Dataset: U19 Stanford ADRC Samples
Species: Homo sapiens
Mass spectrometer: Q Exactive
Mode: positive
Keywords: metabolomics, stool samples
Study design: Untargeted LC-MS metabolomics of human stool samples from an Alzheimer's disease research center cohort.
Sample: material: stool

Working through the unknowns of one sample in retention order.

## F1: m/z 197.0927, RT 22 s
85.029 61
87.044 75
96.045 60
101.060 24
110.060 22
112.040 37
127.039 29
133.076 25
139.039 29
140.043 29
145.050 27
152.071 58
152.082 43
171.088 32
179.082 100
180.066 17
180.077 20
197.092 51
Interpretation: Losses from the precursor: NH3 to 180.066, H2O to 179.082, CH3NO to 152.071, CH2O2 + H2O to 133.076. Formula candidates: C9H13N2O3+, score 0.84. Top candidate: [M+H]+ of C9H12N2O3. Under C9H13N2O3+: fragment formulas: 180.066 C9H10NO3+, 179.082 C9H11N2O2+, 152.071 C8H10NO2+, 139.039 C7H7O3+, 133.076 C8H9N2+, 127.039 C6H7O3+, 112.040 C5H6NO2+, 110.060 C6H8NO+, 101.060 C5H9O2+, 96.045 C5H6NO+, 87.044 C4H7O2+, 85.029 C4H5O2+. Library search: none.

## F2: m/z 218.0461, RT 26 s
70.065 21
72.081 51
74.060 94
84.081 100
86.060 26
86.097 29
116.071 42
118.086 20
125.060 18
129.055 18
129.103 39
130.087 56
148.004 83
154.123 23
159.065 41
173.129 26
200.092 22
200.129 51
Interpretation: Best ion formula, uncertain: C6H13NNaO4S+. This ion alone may not settle the call.
Peak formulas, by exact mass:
148.004 C2H7NNaO3S+ loss of C4H6O
130.087 C6H12NO2+ loss of HNaO2S
129.055 C6H9O3+ loss of H4NNaOS
118.086 C5H12NO2+ loss of CHNaO2S
116.071 C5H10NO2+
86.097 C5H12N+
86.060 C4H8NO+
84.081 C5H10N+
74.060 C3H8NO+
72.081 C4H10N+
70.065 C4H8N+

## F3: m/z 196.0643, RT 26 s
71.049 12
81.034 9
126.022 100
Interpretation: Best ion formula, uncertain: C6H14NO4S+. The call may need more than this one scan.
Peak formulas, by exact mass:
126.022 C2H8NO3S+ loss of C4H6O
81.034 C5H5O+
71.049 C4H7O+

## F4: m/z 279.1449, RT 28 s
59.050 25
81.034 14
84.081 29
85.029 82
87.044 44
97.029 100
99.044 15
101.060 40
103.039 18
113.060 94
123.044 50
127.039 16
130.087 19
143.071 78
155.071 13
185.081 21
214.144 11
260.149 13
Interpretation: Fragments with one fitting formula: 143.071 C7H11O3+, 130.087 C6H12NO2+, 113.060 C6H9O2+, 103.039 C4H7O3+, 101.060 C5H9O2+, 99.044 C5H7O2+, 87.044 C4H7O2+, 85.029 C4H5O2+, 84.081 C5H10N+, 59.050 C3H7O+. Formula candidates: C13H19N4O3+, score 0.11. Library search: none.

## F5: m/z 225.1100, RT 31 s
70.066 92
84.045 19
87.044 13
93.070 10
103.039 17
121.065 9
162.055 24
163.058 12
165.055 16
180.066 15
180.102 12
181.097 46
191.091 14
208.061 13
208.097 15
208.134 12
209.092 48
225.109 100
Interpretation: Fragments with one fitting formula: 103.039 C4H7O3+, 87.044 C4H7O2+, 70.066 C4H8N+. Formula: undetermined. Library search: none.

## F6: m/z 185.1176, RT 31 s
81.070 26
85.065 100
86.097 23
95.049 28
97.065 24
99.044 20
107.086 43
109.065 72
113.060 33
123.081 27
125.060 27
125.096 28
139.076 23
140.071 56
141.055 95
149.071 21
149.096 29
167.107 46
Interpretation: Losses from the precursor: H2O to 167.107, 2 H2O to 149.096, C2H6O to 139.076, C2H4O2 to 125.096. Fragments with one fitting formula: 141.055 C7H9O3+, 140.071 C7H10NO2+, 139.076 C8H11O2+, 125.096 C8H13O+, 125.060 C7H9O2+, 123.081 C8H11O+, 113.060 C6H9O2+, 109.065 C7H9O+, 107.086 C8H11+, 99.044 C5H7O2+, 97.065 C6H9O+, 95.049 C6H7O+, 85.065 C5H9O+, 81.070 C6H9+. Formula: undetermined. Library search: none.

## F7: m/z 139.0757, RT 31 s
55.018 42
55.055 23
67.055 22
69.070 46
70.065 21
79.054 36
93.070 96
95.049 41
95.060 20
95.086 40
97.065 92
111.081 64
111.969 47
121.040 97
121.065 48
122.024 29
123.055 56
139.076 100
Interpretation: Losses from the precursor: H2O to 121.065, CO to 111.081, C2H2O to 97.065, CH2O2 to 93.070. Fragments with one fitting formula: 123.055 C6H7N2O+, 121.065 C8H9O+, 111.081 C7H11O+, 97.065 C6H9O+, 95.086 C7H11+, 95.060 C5H7N2+, 95.049 C6H7O+, 93.070 C7H9+, 79.054 C6H7+, 70.065 C4H8N+, 69.070 C5H9+, 67.055 C5H7+, 55.055 C4H7+, 55.018 C3H3O+. Formula: undetermined. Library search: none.

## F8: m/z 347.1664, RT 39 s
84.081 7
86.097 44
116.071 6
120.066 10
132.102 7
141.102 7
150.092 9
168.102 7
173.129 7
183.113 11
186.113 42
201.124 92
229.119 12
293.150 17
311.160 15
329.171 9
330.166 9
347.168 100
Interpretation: Fragments with one fitting formula: 141.102 C7H13N2O+, 132.102 C6H14NO2+, 120.066 C4H10NO3+, 116.071 C5H10NO2+, 86.097 C5H12N+, 84.081 C5H10N+. Formula candidates: C11H27N2O10+, score 0.37. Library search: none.

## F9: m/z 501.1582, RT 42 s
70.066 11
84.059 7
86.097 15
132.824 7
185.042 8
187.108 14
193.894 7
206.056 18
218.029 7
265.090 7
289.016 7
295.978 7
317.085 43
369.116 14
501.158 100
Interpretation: Losses from the precursor: C5H8O4 to 369.116. Fragments with one fitting formula: 86.097 C5H12N+, 70.066 C4H8N+. Formula: undetermined. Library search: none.

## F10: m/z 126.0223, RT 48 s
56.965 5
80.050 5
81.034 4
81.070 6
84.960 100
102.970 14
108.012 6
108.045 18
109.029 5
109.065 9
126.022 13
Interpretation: Ion formula C2H8NO3S+; adduct and structure open. Some main peaks are unassigned, so the spectrum may be mixed.

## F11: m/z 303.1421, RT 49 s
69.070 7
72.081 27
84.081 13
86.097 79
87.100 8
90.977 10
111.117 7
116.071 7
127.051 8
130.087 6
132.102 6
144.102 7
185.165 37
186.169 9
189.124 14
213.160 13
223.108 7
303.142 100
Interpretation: Fragments with one fitting formula: 144.102 C7H14NO2+, 132.102 C6H14NO2+, 130.087 C6H12NO2+, 127.051 C5H7N2O2+, 116.071 C5H10NO2+, 111.117 C8H15+, 86.097 C5H12N+, 84.081 C5H10N+, 72.081 C4H10N+, 69.070 C5H9+. Formula: undetermined. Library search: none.

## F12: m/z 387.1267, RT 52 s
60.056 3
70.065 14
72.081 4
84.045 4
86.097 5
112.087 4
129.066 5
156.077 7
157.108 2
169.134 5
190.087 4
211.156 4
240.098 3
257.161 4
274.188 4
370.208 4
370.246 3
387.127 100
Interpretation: Fragments with one fitting formula: 169.134 C9H17N2O+, 157.108 C6H13N4O+, 156.077 C6H10N3O2+, 129.066 C5H9N2O2+, 112.087 C5H10N3+, 86.097 C5H12N+, 84.045 C4H6NO+, 72.081 C4H10N+, 70.065 C4H8N+. Formula: undetermined. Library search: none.

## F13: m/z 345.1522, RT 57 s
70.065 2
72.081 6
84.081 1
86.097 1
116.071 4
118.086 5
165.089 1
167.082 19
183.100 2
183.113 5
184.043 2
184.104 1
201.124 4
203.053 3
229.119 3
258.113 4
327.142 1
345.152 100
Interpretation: Losses from the precursor: C6H10O5 to 183.100. Fragments with one fitting formula: 167.082 C8H11N2O2+, 118.086 C5H12NO2+, 116.071 C5H10NO2+, 86.097 C5H12N+, 84.081 C5H10N+, 72.081 C4H10N+, 70.065 C4H8N+. Formula candidates: C12H21N6O6+, score 0.22. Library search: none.

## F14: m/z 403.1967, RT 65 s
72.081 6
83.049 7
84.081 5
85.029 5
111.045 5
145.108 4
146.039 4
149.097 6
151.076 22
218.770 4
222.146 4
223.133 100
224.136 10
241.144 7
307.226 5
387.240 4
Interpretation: C19H31O9+; most likely C19H30O9 as [M+H]+. No structure assigned.
Peak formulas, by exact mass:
241.144 C13H21O4+
223.133 C13H19O3+
151.076 C9H11O2+
149.097 C10H13O+
111.045 C6H7O2+
85.029 C4H5O2+
83.049 C5H7O+
Possible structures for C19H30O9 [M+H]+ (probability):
Spionoside B, CC(C=CC1(O)C2(C)COC1(C)CC(=O)C2)OC1OC(CO)C(O)C(O)C1O 0.29
something else 0.71

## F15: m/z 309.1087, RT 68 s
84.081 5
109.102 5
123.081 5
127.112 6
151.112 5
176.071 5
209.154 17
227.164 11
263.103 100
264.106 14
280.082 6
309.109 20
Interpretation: C14H17N2O6+; most likely C14H16N2O6 as [M+H]+. No structure assigned.
Peak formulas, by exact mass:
309.109 C14H17N2O6+ (precursor)
280.082 C13H14NO6+ loss of CH3N
263.103 C13H15N2O4+ loss of CH2O2
176.071 C10H10NO2+
151.112 C10H15O+
123.081 C8H11O+
109.102 C8H13+
84.081 C5H10N+
Possible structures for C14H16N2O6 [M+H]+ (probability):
Indicaxanthin, O=C([O-])C1=CC(=CC=[N+]2CCCC2C(=O)O)CC(C(=O)O)N1 0.42
something else 0.58

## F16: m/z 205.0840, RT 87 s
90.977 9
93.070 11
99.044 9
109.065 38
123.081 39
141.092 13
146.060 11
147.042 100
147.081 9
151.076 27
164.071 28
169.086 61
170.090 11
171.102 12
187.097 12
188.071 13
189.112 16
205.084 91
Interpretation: C10H14NaO3+; most likely C10H14O3 as [M+Na]+. No structure assigned.
Peak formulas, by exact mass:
205.084 C10H14NaO3+ (precursor)
169.086 C9H13O3+ loss of CHNa
151.076 C9H11O2+ loss of CH3NaO
147.081 C10H11O+ loss of H3NaO2
147.042 C7H8NaO2+ loss of C3H6O
141.092 C8H13O2+ loss of C2HNaO
123.081 C8H11O+ loss of C2H3NaO2
109.065 C7H9O+ loss of C3H5NaO2
99.044 C5H7O2+
93.070 C7H9+

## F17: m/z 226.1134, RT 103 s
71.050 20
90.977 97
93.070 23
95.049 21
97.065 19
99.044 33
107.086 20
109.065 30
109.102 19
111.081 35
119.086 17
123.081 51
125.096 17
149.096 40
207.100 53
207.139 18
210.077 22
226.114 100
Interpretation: Best ion formula, uncertain: C10H18NaO4+. What was isolated is the M+1 isotope of that ion.

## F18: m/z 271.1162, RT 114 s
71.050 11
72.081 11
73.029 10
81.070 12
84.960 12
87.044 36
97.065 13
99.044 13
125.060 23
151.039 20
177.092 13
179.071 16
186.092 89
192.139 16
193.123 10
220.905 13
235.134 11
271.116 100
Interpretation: Fragments with one fitting formula: 125.060 C7H9O2+, 99.044 C5H7O2+, 97.065 C6H9O+, 87.044 C4H7O2+, 81.070 C6H9+, 73.029 C3H5O2+, 72.081 C4H10N+, 71.050 C4H7O+. Formula: undetermined. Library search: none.

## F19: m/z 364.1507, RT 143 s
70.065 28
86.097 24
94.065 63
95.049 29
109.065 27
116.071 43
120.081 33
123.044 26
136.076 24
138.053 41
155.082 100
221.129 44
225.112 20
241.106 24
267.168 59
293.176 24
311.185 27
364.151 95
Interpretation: Best ion formula, uncertain: C17H22N3O6+.
Peak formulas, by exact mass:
364.151 C17H22N3O6+ (precursor)
241.106 C10H15N3O4+•
225.112 C12H17O4+
221.129 C12H17N2O2+
155.082 C7H11N2O2+
136.076 C8H10NO+
123.044 C7H7O2+
120.081 C8H10N+
116.071 C5H10NO2+
109.065 C7H9O+
95.049 C6H7O+
94.065 C6H8N+
86.097 C5H12N+
70.065 C4H8N+

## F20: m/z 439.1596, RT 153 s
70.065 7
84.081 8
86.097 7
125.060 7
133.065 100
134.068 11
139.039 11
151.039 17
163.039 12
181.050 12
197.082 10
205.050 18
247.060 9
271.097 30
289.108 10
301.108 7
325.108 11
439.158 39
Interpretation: C21H27O10+; most likely C21H26O10 as [M+H]+. No structure assigned.
Peak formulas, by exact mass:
439.158 C21H27O10+ (precursor)
325.108 C19H17O5+
301.108 C17H17O5+
289.108 C16H17O5+
271.097 C16H15O4+
247.060 C13H11O5+
205.050 C11H9O4+
197.082 C10H13O4+
181.050 C9H9O4+
163.039 C9H7O3+
151.039 C8H7O3+
139.039 C7H7O3+
133.065 C9H9O+
125.060 C7H9O2+
Possible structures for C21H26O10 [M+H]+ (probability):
OCC1OC(c2c(O)cc(O)c(CC(O)Cc3cccc(O)c3)c2O)C(O)C(O)C1O (in silico) 0.15
something else 0.85

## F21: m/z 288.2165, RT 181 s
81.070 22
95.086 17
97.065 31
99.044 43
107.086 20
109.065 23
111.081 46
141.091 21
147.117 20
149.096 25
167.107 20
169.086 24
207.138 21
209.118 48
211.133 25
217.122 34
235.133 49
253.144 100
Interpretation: Best ion formula, uncertain: C15H30NO4+.
Peak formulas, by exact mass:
211.133 C12H19O3+ loss of C3H11NO
207.138 C13H19O2+ loss of C2H11NO2
149.096 C10H13O+
147.117 C11H15+
141.091 C8H13O2+
111.081 C7H11O+
109.065 C7H9O+
107.086 C8H11+
99.044 C5H7O2+
97.065 C6H9O+
95.086 C7H11+
81.070 C6H9+

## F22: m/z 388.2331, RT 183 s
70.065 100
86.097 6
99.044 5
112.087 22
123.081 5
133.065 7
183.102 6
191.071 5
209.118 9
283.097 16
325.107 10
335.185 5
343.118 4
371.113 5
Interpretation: Best ion formula, uncertain: C19H34NO7+. This ion alone may not settle the call.
Peak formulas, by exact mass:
335.185 C19H27O5+ loss of 2 H2O + NH3
209.118 C12H17O3+
191.071 C11H11O3+
183.102 C10H15O3+
133.065 C9H9O+
123.081 C8H11O+
99.044 C5H7O2+
86.097 C5H12N+
70.065 C4H8N+

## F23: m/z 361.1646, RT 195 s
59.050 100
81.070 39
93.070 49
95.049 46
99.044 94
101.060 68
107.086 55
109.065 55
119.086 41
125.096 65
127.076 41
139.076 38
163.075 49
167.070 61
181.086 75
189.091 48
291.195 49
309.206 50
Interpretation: Ion formula C20H25O6+; adduct and structure open. This scan alone may not settle the call.
Peak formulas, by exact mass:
189.091 C12H13O2+
181.086 C10H13O3+
167.070 C9H11O3+
163.075 C10H11O2+
139.076 C8H11O2+
127.076 C7H11O2+
125.096 C8H13O+
119.086 C9H11+
109.065 C7H9O+
107.086 C8H11+
101.060 C5H9O2+
99.044 C5H7O2+
95.049 C6H7O+
93.070 C7H9+
81.070 C6H9+
59.050 C3H7O+

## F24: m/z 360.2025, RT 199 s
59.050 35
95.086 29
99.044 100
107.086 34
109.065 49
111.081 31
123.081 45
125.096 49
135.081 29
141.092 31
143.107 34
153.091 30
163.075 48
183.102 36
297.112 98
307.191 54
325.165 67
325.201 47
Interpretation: Losses from the precursor: H2O + NH3 to 325.165. Fragments with one fitting formula: 153.091 C9H13O2+, 143.107 C8H15O2+, 141.092 C8H13O2+, 135.081 C9H11O+, 125.096 C8H13O+, 123.081 C8H11O+, 111.081 C7H11O+, 109.065 C7H9O+, 107.086 C8H11+, 99.044 C5H7O2+, 95.086 C7H11+, 59.050 C3H7O+. Formula: undetermined. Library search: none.

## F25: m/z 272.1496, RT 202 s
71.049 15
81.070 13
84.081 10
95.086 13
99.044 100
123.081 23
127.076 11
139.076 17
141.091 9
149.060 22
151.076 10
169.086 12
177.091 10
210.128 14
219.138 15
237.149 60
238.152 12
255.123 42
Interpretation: Best ion formula, uncertain: C13H22NO5+.
Peak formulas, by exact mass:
255.123 C13H19O5+ loss of NH3
177.091 C11H13O2+ loss of C2H9NO3
169.086 C9H13O3+
151.076 C9H11O2+
149.060 C9H9O2+
141.091 C8H13O2+
139.076 C8H11O2+
127.076 C7H11O2+
123.081 C8H11O+
99.044 C5H7O2+
95.086 C7H11+
81.070 C6H9+
71.049 C4H7O+
